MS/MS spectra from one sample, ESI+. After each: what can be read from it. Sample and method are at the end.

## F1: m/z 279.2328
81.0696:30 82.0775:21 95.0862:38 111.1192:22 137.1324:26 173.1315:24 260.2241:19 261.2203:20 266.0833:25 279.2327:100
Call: Ion formula probably C18H31O2+. Retention time: 360 s.

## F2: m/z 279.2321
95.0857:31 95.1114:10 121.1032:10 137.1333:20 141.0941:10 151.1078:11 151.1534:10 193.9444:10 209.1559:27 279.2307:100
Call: Ion formula probably C18H31O2+. Retention time: 361 s.

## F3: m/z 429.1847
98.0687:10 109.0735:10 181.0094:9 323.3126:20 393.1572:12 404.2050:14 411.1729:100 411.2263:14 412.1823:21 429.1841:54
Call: Ion formula probably C21H23F2N6O2+. Estimated probability 0.57. Retention time: 360 s.
Fragment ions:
- 411.1729 C21H21F2N6O+ loss of H2O
- 429.1841 C21H23F2N6O2+ (precursor)

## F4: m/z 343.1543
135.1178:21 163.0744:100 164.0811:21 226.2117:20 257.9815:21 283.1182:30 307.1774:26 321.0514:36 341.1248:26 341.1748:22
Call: Ion formula probably C20H23O5+. Some main peaks are unassigned, so the spectrum may be mixed. Retention time: 357 s.

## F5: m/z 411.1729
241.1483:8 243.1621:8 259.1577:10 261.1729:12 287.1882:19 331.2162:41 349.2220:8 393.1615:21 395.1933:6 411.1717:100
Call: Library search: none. Formula: undetermined. Mass differences fit H2O to 393.1615, SO3 to 331.2162. Retention time: 358 s.

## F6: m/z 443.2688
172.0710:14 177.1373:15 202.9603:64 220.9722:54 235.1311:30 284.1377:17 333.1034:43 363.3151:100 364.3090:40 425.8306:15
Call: Ion formula C20H43O8S+; adduct and structure open. This scan alone may not settle the call. Some main peaks are unassigned, so the spectrum may be mixed. Retention time: 373 s.

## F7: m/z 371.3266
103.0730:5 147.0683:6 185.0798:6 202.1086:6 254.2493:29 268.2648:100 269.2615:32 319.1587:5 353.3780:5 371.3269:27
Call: Ion formula probably C21H43N2O3+. This scan alone may not settle the call. Estimated probability 0.81. Retention time: 318 s.
Fragment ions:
- 254.2493 C16H32NO+
- 268.2648 C17H34NO+
- 269.2615 C16H33N2O+
- 371.3269 C21H43N2O3+ (precursor)

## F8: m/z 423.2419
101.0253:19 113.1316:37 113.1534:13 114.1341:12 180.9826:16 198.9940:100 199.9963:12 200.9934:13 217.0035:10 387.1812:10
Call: Ion formula probably C20H39O7S+. This scan alone may not settle the call. Some main peaks are unassigned, so the spectrum may be mixed. Retention time: 374 s.

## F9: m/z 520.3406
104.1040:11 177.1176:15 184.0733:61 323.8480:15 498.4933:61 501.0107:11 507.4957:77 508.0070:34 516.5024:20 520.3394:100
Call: Ion formula probably C26H51NO7P+. Some main peaks are unassigned, so the spectrum may be mixed. Retention time: 343 s.

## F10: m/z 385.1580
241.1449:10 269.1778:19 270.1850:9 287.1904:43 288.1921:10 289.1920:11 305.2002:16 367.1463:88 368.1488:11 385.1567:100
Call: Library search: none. Formula: undetermined. Mass differences fit H2O to 367.1463, SO3 to 305.2002. Retention time: 346 s.

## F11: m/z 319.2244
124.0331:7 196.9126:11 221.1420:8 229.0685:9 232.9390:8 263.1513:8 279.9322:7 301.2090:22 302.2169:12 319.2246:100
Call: Ion formula probably C20H31O3+. This scan alone may not settle the call. Retention time: 354 s.

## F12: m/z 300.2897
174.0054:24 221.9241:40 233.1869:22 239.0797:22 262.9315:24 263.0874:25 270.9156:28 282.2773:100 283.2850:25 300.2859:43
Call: Ion formula C18H38NO2+; adduct and structure open. Some main peaks are unassigned, so the spectrum may be mixed. Retention time: 332 s.

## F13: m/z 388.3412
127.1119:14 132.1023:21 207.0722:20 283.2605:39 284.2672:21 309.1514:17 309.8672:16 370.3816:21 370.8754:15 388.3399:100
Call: Ion formula probably C22H46NO4+. This scan alone may not settle the call. Retention time: 363 s.

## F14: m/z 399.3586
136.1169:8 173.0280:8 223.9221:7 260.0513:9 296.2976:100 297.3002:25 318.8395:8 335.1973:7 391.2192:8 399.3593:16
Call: Likely formula C23H46N2O3 ([M+H]+, ion C23H47N2O3+). Estimated probability 0.75. Retention time: 354 s.
Fragment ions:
- 296.2976 C19H38NO+
- 399.3593 C23H47N2O3+ (precursor)
Candidates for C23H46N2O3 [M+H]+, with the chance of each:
- 0.47 pendecamaine, CCCCCCCCCCCCCCCC(=O)NCCC[N+](C)(C)CC(=O)[O-]
- 0.53 something else

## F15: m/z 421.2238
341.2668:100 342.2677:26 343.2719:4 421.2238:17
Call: [M+Na]+ of C18H38O7S; probably 2-[2-(2-dodecoxyethoxy)ethoxy]ethyl hydrogen sulfate, CCCCCCCCCCCCOCCOCCOCCOS(=O)(=O)O or a near isomer. Estimated probability 0.72. Retention time: 366 s.
Fragment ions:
- 341.2668 C18H38NaO4+ loss of SO3
- 421.2238 C18H38NaO7S+ (precursor)
Candidates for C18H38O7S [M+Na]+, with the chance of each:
- 0.72 2-[2-(2-dodecoxyethoxy)ethoxy]ethyl hydrogen sulfate, CCCCCCCCCCCCOCCOCCOCCOS(=O)(=O)O
- 0.28 something else

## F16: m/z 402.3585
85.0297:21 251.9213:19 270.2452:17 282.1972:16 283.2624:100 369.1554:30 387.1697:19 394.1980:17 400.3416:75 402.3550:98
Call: Ion formula C23H48NO4+; adduct and structure open. This scan alone may not settle the call. Retention time: 372 s.

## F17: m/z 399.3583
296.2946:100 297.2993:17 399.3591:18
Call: [M+H]+ of C23H46N2O3; probably pendecamaine, CCCCCCCCCCCCCCCC(=O)NCCC[N+](C)(C)CC(=O)[O-] or a near isomer. Likely class: Carboxylic acids and derivatives. Estimated probability 0.80. Retention time: 352 s.
Fragment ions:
- 296.2946 C19H38NO+
- 399.3591 C23H47N2O3+ (precursor)
Candidates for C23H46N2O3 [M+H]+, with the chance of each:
- 0.80 pendecamaine, CCCCCCCCCCCCCCCC(=O)NCCC[N+](C)(C)CC(=O)[O-]
- 0.20 something else

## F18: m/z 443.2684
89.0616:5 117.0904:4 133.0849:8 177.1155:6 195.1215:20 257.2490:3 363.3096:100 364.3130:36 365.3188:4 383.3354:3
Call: [M+H]+ of C20H42O8S; probably CCCCCCCCCCCCOCCOCCOCCOCCOS(=O)(=O)O or a near isomer. Likely class: Organic sulfuric acids and derivatives. Estimated probability 0.74. Retention time: 370 s.
Fragment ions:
- 89.0616 C4H9O2+
- 117.0904 C6H13O2+
- 133.0849 C6H13O3+
- 363.3096 C20H43O5+ loss of SO3
Candidates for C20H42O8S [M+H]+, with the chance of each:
- 0.74 CCCCCCCCCCCCOCCOCCOCCOCCOS(=O)(=O)O
- 0.26 something else

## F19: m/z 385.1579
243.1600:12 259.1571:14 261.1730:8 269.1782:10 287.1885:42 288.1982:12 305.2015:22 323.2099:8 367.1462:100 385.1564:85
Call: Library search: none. Formula: undetermined. Mass differences fit H2O to 367.1462, SO3 to 305.2015. Retention time: 347 s.

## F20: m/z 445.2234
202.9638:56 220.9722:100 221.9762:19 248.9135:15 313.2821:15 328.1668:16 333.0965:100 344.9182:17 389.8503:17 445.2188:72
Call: Tentatively Docusate, CCCCC(CC)COC(=O)CC(C(=O)OCC(CC)CCCC)S(=O)(=O)O (C20H38O7S, [M+Na]+). Likely class: Fatty Acyls. Estimated probability 0.58. Retention time: 374 s.
Fragment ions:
- 220.9722 C4H6NaO7S+
- 333.0965 C12H22NaO7S+
- 445.2188 C20H38NaO7S+ (precursor)
Candidates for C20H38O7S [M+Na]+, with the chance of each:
- 0.58 Docusate, CCCCC(CC)COC(=O)CC(C(=O)OCC(CC)CCCC)S(=O)(=O)O
- 0.03 1,4-dioctoxy-1,4-dioxobutane-2-sulfonic acid, CCCCCCCCOC(=O)CC(C(=O)OCCCCCCCC)S(=O)(=O)O
- 0.39 something else

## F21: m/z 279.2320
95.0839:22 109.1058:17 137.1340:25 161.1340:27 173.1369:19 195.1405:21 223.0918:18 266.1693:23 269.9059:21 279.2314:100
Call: Ion formula probably C18H31O2+. Retention time: 357 s.

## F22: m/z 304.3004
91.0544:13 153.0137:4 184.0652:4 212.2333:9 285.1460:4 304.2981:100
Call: Ion formula probably C21H38N+. Retention time: 345 s.

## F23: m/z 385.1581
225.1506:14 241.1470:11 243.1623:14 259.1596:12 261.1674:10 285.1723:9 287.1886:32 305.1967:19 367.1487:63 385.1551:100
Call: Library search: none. Formula: undetermined. Mass differences fit H2O to 367.1487. Retention time: 350 s.

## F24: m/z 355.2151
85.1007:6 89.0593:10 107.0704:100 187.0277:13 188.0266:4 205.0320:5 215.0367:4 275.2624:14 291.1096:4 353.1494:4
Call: [M+H]+ of C16H34O6S; probably 2-(2-dodecoxyethoxy)ethyl hydrogen sulfate, CCCCCCCCCCCCOCCOCCOS(=O)(=O)O or a near isomer. Likely class: Organic sulfuric acids and derivatives. Estimated probability 0.74. Retention time: 357 s.
Fragment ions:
- 85.1007 C6H13+
- 89.0593 C4H9O2+
- 107.0704 C4H11O3+
- 187.0277 C4H11O6S+
Candidates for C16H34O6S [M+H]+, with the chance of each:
- 0.74 2-(2-dodecoxyethoxy)ethyl hydrogen sulfate, CCCCCCCCCCCCOCCOCCOS(=O)(=O)O
- 0.26 something else

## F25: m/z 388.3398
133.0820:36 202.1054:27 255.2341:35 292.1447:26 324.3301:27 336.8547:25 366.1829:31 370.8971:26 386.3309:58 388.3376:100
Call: Ion formula probably C22H46NO4+. This scan alone may not settle the call. Some main peaks are unassigned, so the spectrum may be mixed. Retention time: 353 s.

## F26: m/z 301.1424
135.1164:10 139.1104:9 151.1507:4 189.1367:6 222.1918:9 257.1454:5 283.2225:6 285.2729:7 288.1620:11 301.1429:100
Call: Ion formula C16H22NaO4+; adduct and structure open. Another ion of the same compound would help confirm this. Retention time: 376 s.

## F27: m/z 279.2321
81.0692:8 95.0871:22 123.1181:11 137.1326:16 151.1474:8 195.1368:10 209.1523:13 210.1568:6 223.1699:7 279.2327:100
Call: Ion formula C18H31O2+; adduct and structure open. Estimated probability 0.99. Retention time: 355 s.
Fragment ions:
- 81.0692 C6H9+
- 95.0871 C7H11+
- 123.1181 C9H15+
- 137.1326 C10H17+
- 151.1474 C11H19+
- 195.1368 C12H19O2+ loss of C6H12
- 209.1523 C13H21O2+ loss of C5H10
- 223.1699 C14H23O2+ loss of C4H8
- 279.2327 C18H31O2+ (precursor)

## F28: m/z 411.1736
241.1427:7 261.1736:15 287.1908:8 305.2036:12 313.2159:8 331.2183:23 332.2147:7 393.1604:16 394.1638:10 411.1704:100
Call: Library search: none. Formula: undetermined. Mass differences fit H2O to 393.1604, SO3 to 331.2183. Retention time: 357 s.

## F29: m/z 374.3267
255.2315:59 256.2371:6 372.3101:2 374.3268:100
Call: Tentatively bis(2-hydroxyethyl)-methyl-(2-tetradecanoyloxyethyl)azanium, CCCCCCCCCCCCCC(=O)OCC[N+](C)(CCO)CCO or a related isomer (C21H44NO4, [M]+). Estimated probability 0.60. Retention time: 333 s.
Fragment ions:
- 255.2315 C16H31O2+
- 374.3268 C21H44NO4+ (precursor)
Candidates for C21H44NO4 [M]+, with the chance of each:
- 0.60 bis(2-hydroxyethyl)-methyl-(2-tetradecanoyloxyethyl)azanium, CCCCCCCCCCCCCC(=O)OCC[N+](C)(CCO)CCO
- 0.40 something else

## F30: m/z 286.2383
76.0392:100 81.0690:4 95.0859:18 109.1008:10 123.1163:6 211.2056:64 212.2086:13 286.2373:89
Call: [M+H]+ of C16H31NO3; probably Gly-C14:0, CCCCCCCCCCCCCC(=O)NCC(=O)O or a near isomer. Likely class: Carboxylic acids and derivatives. Estimated probability 0.87. Retention time: 367 s.
Fragment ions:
- 76.0392 C2H6NO2+
- 81.0690 C6H9+
- 95.0859 C7H11+
- 109.1008 C8H13+
- 123.1163 C9H15+
- 211.2056 C14H27O+ loss of C2H5NO2
- 286.2373 C16H32NO3+ (precursor)
Candidates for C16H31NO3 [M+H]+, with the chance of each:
- 0.87 Gly-C14:0, CCCCCCCCCCCCCC(=O)NCC(=O)O
- 0.13 something else

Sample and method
Species: Homo sapiens
Instrument: maXis
Preparation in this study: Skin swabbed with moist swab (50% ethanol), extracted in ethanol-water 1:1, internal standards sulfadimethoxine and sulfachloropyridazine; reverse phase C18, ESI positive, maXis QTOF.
Extract: ethanol-water 1:1
Method: C18 reverse phase, ESI positive, maXis
Clinical group: healthy
Material: facial skin swab
Data set: Shiseido skin samples
Keywords: skin, beauty products
